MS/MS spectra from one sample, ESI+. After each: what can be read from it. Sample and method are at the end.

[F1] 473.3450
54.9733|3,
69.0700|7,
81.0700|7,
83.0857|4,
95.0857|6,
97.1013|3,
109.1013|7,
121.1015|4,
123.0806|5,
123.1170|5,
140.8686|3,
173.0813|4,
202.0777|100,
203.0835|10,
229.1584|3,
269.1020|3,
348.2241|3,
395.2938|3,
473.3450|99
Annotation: Tentative composition C24H50NaO7+. This ion alone may not settle the call. tR 10.7 min.

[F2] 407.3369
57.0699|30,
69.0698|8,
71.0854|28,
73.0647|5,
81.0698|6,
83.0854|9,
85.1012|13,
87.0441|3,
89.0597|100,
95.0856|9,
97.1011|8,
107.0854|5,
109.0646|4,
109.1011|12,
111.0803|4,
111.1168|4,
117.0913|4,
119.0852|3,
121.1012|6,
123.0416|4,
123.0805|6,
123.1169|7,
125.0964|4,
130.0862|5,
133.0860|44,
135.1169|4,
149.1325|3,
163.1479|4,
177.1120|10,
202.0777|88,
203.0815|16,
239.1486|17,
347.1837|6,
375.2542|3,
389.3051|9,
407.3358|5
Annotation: Ion C22H47O6+, likely [M+H]+ of C22H46O6; structure open. Class: Organooxygen compounds. Confidence 0.77. tR 10.7 min.
Peak assignments: 407.3358: precursor | 239.1486: C10H23O6+ | 135.1169: C10H15+ | 125.0964: C8H13O+ | 123.1169: C9H15+ | 123.0805: C8H11O+ | 121.1012: C9H13+ | 117.0913: C6H13O2+ | 109.1011: C8H13+ | 107.0854: C8H11+ | 97.1011: C7H13+ | 95.0856: C7H11+ | 85.1012: C6H13+ | 83.0854: C6H11+ | 81.0698: C6H9+ | 73.0647: C4H9O+ | 71.0854: C5H11+ | 69.0698: C5H9+ | 57.0699: C4H9+
Chance of each structure for C22H46O6 [M+H]+: 0.17 Laureth-5, CCCCCCCCCCCCOCCOCCOCCOCCOCCO | 0.83 something else

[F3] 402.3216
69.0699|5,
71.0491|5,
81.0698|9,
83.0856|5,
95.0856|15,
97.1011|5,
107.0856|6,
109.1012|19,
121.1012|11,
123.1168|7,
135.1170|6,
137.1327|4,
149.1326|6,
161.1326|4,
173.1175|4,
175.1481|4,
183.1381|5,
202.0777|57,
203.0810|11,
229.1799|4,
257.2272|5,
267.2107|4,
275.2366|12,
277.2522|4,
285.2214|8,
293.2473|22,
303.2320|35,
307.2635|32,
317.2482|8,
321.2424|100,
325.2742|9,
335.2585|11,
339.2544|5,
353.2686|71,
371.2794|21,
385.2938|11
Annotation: Ion C22H44NO5+, likely [M+NH4]+ of C22H40O5; structure open. Confidence 0.85. tR 10.7 min.
Peak assignments: 385.2938: C22H41O5+ (NH3 lost) | 371.2794: C21H39O5+ (CH5N lost) | 353.2686: C21H37O4+ (CH7NO lost) | 335.2585: C21H35O3+ (CH9NO2 lost) | 325.2742: C20H37O3+ (C2H7NO2 lost) | 321.2424: C20H33O3+ (C2H11NO2 lost) | 317.2482: C21H33O2+ (CH11NO3 lost) | 307.2635: C20H35O2+ (C2H9NO3 lost) | 303.2320: C20H31O2+ (C2H13NO3 lost) | 293.2473: C19H33O2+ | 285.2214: C20H29O+ | 277.2522: C19H33O+ | 275.2366: C19H31O+ | 257.2272: C19H29+ | 229.1799: C13H25O3+ | 183.1381: C11H19O2+ | 161.1326: C12H17+ | 149.1326: C11H17+ | 135.1170: C10H15+ | 123.1168: C9H15+ | 121.1012: C9H13+ | 109.1012: C8H13+ | 107.0856: C8H11+ | 97.1011: C7H13+ | 95.0856: C7H11+ | 83.0856: C6H11+ | 81.0698: C6H9+ | 71.0491: C4H7O+ | 69.0699: C5H9+

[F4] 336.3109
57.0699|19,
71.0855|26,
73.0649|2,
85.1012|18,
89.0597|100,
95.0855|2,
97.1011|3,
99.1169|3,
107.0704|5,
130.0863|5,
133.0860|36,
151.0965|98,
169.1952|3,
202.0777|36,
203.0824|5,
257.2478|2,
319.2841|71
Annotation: [M+NH4]+ of C18H38O4; a weak lead is Triethylene Glycol Monododecyl Ether, CCCCCCCCCCCCOCCOCCOCCO or something close to it. Class: Organooxygen compounds. Confidence 0.70. tR 10.8 min.
Peak assignments: 319.2841: C18H39O4+ (NH3 lost) | 151.0965: C6H15O4+ | 107.0704: C4H11O3+ | 85.1012: C6H13+ | 71.0855: C5H11+ | 57.0699: C4H9+
Chance of each structure for C18H38O4 [M+NH4]+: 0.70 Triethylene Glycol Monododecyl Ether, CCCCCCCCCCCCOCCOCCOCCO | 0.06 2-[2-[2-(10-methylundecoxy)ethoxy]ethoxy]ethanol, CC(C)CCCCCCCCCOCCOCCOCCO | 0.05 2-[2-[2-(3-methylundecoxy)ethoxy]ethoxy]ethanol, CCCCCCCCC(C)CCOCCOCCOCCO | 0.04 2-[2-[2-(9-methylundecoxy)ethoxy]ethoxy]ethanol, CCC(C)CCCCCCCCOCCOCCOCCO | 0.03 2-[2-[2-(5-methylundecoxy)ethoxy]ethoxy]ethanol, CCCCCCC(C)CCCCOCCOCCOCCO | 0.12 something else

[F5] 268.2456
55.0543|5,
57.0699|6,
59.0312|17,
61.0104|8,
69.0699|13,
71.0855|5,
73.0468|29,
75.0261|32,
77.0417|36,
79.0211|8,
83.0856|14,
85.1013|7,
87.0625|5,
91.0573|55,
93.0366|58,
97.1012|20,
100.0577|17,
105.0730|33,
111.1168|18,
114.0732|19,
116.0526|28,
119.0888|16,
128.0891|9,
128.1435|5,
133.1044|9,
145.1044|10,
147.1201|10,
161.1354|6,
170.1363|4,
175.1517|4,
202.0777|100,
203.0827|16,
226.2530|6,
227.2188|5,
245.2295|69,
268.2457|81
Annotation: By mass alone: 57.0699 C4H9+. No confident formula. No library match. tR 10.8 min.

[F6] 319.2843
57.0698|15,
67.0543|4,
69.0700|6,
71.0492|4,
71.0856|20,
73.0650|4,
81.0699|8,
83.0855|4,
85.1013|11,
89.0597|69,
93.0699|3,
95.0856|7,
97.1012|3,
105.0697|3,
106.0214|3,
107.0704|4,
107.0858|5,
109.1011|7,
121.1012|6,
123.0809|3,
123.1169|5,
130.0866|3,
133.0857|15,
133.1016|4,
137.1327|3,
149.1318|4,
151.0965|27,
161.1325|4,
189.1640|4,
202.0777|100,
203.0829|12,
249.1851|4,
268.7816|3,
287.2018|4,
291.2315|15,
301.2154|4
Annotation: The ion is C18H39O4+. Class: Organooxygen compounds. Confidence 0.99. tR 10.8 min.
Peak assignments: 161.1325: C12H17+ | 151.0965: C6H15O4+ | 123.1169: C9H15+ | 121.1012: C9H13+ | 109.1011: C8H13+ | 107.0858: C8H11+ | 107.0704: C4H11O3+ | 95.0856: C7H11+ | 85.1013: C6H13+ | 81.0699: C6H9+ | 71.0856: C5H11+ | 71.0492: C4H7O+ | 69.0700: C5H9+ | 67.0543: C5H7+ | 57.0698: C4H9+

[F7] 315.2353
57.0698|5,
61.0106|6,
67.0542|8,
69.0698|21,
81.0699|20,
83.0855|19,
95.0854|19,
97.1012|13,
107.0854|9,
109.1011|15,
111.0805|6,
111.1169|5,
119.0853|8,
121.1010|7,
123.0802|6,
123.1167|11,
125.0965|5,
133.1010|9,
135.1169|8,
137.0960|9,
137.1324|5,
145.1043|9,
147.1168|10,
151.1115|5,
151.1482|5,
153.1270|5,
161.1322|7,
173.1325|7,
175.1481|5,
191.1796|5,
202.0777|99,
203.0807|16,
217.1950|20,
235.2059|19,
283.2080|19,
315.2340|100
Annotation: Precursor loses CH4O to 283.2080. By mass alone: 153.1270 C10H17O+, 123.1167 C9H15+, 111.0805 C7H11O+, 109.1011 C8H13+, 107.0854 C8H11+, 97.1012 C7H13+, 95.0854 C7H11+, 83.0855 C6H11+, 81.0699 C6H9+, 69.0698 C5H9+, 67.0542 C5H7+. No confident formula. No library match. tR 10.8 min.

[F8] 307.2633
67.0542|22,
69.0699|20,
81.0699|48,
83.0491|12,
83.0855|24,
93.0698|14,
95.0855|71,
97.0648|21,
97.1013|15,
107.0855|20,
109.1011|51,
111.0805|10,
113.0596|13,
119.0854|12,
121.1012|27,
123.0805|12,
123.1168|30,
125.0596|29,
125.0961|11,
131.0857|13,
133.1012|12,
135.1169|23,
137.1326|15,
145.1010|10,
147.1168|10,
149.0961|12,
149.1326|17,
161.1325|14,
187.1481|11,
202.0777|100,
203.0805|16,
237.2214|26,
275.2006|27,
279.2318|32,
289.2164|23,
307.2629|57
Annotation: The ion is C20H35O2+. Confidence 1.00. tR 10.8 min.
Peak assignments: 307.2629: precursor | 279.2318: C18H31O2+ (C2H4 lost) | 237.2214: C16H29O+ (C4H6O lost) | 161.1325: C12H17+ | 149.1326: C11H17+ | 149.0961: C10H13O+ | 147.1168: C11H15+ | 145.1010: C11H13+ | 137.1326: C10H17+ | 135.1169: C10H15+ | 133.1012: C10H13+ | 131.0857: C10H11+ | 125.0961: C8H13O+ | 125.0596: C7H9O2+ | 123.1168: C9H15+ | 123.0805: C8H11O+ | 121.1012: C9H13+ | 119.0854: C9H11+ | 113.0596: C6H9O2+ | 111.0805: C7H11O+ | 109.1011: C8H13+ | 107.0855: C8H11+ | 97.1013: C7H13+ | 97.0648: C6H9O+ | 95.0855: C7H11+ | 93.0698: C7H9+ | 83.0855: C6H11+ | 83.0491: C5H7O+ | 81.0699: C6H9+ | 69.0699: C5H9+ | 67.0542: C5H7+

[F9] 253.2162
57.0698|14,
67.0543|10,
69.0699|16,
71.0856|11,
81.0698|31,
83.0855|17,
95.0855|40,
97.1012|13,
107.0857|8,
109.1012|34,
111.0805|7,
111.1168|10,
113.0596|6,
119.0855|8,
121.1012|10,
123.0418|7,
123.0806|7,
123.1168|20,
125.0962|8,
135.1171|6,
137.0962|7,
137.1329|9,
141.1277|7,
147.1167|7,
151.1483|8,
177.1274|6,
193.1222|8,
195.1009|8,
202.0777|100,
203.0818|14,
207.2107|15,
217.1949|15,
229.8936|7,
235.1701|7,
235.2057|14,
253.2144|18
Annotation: The ion is C16H29O2+. Confidence 1.00. tR 10.8 min.
Peak assignments: 253.2144: precursor | 235.2057: C16H27O+ (H2O lost) | 217.1949: C16H25+ (2 H2O lost) | 207.2107: C15H27+ (CH2O2 lost) | 151.1483: C11H19+ | 141.1277: C9H17O+ | 137.1329: C10H17+ | 137.0962: C9H13O+ | 135.1171: C10H15+ | 125.0962: C8H13O+ | 123.1168: C9H15+ | 123.0806: C8H11O+ | 121.1012: C9H13+ | 119.0855: C9H11+ | 113.0596: C6H9O2+ | 111.1168: C8H15+ | 111.0805: C7H11O+ | 109.1012: C8H13+ | 107.0857: C8H11+ | 97.1012: C7H13+ | 95.0855: C7H11+ | 83.0855: C6H11+ | 81.0698: C6H9+ | 71.0856: C5H11+ | 69.0699: C5H9+ | 67.0543: C5H7+ | 57.0698: C4H9+

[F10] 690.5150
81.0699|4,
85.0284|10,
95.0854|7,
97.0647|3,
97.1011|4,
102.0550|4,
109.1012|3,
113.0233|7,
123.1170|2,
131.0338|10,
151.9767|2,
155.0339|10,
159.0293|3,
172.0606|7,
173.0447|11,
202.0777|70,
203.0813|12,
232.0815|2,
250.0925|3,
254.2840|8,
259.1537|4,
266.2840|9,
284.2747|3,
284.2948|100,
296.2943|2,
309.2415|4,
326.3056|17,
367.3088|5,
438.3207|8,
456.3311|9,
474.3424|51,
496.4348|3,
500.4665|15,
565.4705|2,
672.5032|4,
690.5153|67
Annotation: By mass alone: 173.0447 C7H9O5+, 172.0606 C7H10NO4+, 155.0339 C7H7O4+, 131.0338 C5H7O4+, 113.0233 C5H5O3+, 95.0854 C7H11+, 85.0284 C4H5O2+. No confident formula. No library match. tR 10.8 min.

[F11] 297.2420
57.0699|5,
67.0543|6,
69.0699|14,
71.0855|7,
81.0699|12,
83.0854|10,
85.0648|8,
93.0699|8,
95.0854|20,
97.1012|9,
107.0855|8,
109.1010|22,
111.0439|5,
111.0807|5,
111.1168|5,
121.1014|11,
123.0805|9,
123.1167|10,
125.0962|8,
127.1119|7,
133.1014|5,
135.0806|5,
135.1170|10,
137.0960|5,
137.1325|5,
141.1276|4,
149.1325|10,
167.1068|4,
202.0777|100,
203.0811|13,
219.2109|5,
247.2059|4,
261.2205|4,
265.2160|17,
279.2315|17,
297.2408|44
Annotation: Ion C18H33O3+, likely [M+H]+ of C18H32O3; structure open. Confidence 0.78. tR 10.8 min.
Peak assignments: 297.2408: precursor | 279.2315: C18H31O2+ (H2O lost) | 265.2160: C17H29O2+ (CH4O lost) | 261.2205: C18H29O+ (2 H2O lost) | 247.2059: C17H27O+ (CH6O2 lost) | 219.2109: C16H27+ (C2H6O3 lost) | 167.1068: C10H15O2+ | 149.1325: C11H17+ | 141.1276: C9H17O+ | 137.1325: C10H17+ | 137.0960: C9H13O+ | 135.1170: C10H15+ | 135.0806: C9H11O+ | 133.1014: C10H13+ | 127.1119: C8H15O+ | 125.0962: C8H13O+ | 123.1167: C9H15+ | 123.0805: C8H11O+ | 121.1014: C9H13+ | 111.1168: C8H15+ | 111.0807: C7H11O+ | 111.0439: C6H7O2+ | 109.1010: C8H13+ | 107.0855: C8H11+ | 97.1012: C7H13+ | 95.0854: C7H11+ | 93.0699: C7H9+ | 85.0648: C5H9O+ | 83.0854: C6H11+ | 81.0699: C6H9+ | 71.0855: C5H11+ | 69.0699: C5H9+ | 67.0543: C5H7+ | 57.0699: C4H9+

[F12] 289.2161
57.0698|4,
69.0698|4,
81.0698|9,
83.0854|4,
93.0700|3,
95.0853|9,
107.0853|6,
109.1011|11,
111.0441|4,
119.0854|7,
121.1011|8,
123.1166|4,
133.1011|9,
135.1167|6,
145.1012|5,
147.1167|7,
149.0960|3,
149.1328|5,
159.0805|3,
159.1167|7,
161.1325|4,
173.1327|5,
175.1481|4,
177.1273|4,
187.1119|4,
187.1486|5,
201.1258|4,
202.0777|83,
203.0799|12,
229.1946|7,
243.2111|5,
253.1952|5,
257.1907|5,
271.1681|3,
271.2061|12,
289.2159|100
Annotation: Ion C19H29O2+, likely [M+H]+ of C19H28O2; structure open. tR 10.8 min.

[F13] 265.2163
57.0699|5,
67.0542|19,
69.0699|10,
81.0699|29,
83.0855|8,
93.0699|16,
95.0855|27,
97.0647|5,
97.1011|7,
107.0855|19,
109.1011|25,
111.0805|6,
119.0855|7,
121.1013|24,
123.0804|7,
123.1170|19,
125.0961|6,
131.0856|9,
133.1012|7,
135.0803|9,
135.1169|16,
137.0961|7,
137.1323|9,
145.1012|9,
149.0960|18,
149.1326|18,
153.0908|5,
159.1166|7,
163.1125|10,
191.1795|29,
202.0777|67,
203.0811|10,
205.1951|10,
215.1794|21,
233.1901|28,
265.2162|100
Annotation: The ion is C17H29O2+. Confidence 1.00. tR 10.8 min.
Peak assignments: 265.2162: precursor | 233.1901: C16H25O+ (CH4O lost) | 215.1794: C16H23+ (CH6O2 lost) | 205.1951: C15H25+ (C2H4O2 lost) | 191.1795: C14H23+ (C3H6O2 lost) | 163.1125: C11H15O+ | 153.0908: C9H13O2+ | 149.1326: C11H17+ | 149.0960: C10H13O+ | 145.1012: C11H13+ | 137.1323: C10H17+ | 137.0961: C9H13O+ | 135.1169: C10H15+ | 135.0803: C9H11O+ | 133.1012: C10H13+ | 131.0856: C10H11+ | 125.0961: C8H13O+ | 123.1170: C9H15+ | 123.0804: C8H11O+ | 121.1013: C9H13+ | 119.0855: C9H11+ | 111.0805: C7H11O+ | 109.1011: C8H13+ | 107.0855: C8H11+ | 97.1011: C7H13+ | 97.0647: C6H9O+ | 95.0855: C7H11+ | 93.0699: C7H9+ | 83.0855: C6H11+ | 81.0699: C6H9+ | 69.0699: C5H9+ | 67.0542: C5H7+ | 57.0699: C4H9+

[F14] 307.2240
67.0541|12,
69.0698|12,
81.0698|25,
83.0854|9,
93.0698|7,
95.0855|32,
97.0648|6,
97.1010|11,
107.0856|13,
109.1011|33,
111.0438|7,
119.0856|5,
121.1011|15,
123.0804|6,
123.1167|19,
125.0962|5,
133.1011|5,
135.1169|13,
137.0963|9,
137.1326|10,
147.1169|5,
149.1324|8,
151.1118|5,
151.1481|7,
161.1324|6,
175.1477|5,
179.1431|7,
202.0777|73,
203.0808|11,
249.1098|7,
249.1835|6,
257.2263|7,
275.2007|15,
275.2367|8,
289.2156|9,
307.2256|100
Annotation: Ion C17H32NaO3+, likely [M+Na]+ of C17H32O3; structure open. This ion alone may not settle the call. Confidence 0.84. tR 10.8 min.
Peak assignments: 307.2256: precursor | 249.1835: C14H26NaO2+ (C3H6O lost) | 179.1431: C12H19O+ | 161.1324: C12H17+ | 151.1481: C11H19+ | 151.1118: C10H15O+ | 149.1324: C11H17+ | 147.1169: C11H15+ | 137.1326: C10H17+ | 137.0963: C9H13O+ | 135.1169: C10H15+ | 133.1011: C10H13+ | 125.0962: C8H13O+ | 123.1167: C9H15+ | 123.0804: C8H11O+ | 121.1011: C9H13+ | 119.0856: C9H11+ | 111.0438: C6H7O2+ | 109.1011: C8H13+ | 107.0856: C8H11+ | 97.1010: C7H13+ | 97.0648: C6H9O+ | 95.0855: C7H11+ | 93.0698: C7H9+ | 83.0854: C6H11+ | 81.0698: C6H9+ | 69.0698: C5H9+ | 67.0541: C5H7+

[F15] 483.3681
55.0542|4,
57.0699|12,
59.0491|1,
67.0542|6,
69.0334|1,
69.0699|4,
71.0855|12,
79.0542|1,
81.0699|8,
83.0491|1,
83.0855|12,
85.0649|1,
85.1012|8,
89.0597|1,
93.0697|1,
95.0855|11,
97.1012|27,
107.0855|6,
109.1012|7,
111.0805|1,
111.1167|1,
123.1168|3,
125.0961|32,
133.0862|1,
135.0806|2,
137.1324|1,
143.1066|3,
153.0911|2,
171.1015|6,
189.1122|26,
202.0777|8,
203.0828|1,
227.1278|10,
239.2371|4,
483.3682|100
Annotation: Tentative composition C28H51O6+. This ion alone may not settle the call. Confidence 0.83. tR 10.8 min.
Peak assignments: 483.3682: precursor | 239.2371: C16H31O+ | 227.1278: C12H19O4+ | 189.1122: C9H17O4+ | 171.1015: C9H15O3+ | 153.0911: C9H13O2+ | 143.1066: C8H15O2+ | 137.1324: C10H17+ | 135.0806: C9H11O+ | 125.0961: C8H13O+ | 123.1168: C9H15+ | 109.1012: C8H13+ | 107.0855: C8H11+ | 97.1012: C7H13+ | 95.0855: C7H11+ | 85.1012: C6H13+ | 83.0855: C6H11+ | 81.0699: C6H9+ | 71.0855: C5H11+ | 69.0699: C5H9+ | 67.0542: C5H7+ | 57.0699: C4H9+ | 55.0542: C4H7+

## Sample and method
Listed for the study as a whole: Synechococcus, environmental samples
MS platform: Orbitrap Exploris 480
Method: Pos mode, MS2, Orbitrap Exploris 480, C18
Material: DOM extract with medium algal extract (15 ug)
Project: DOM Interlab Ring Trial LCMS - Lab 26
Keywords: LCMS, DOM, Algal, Interlab
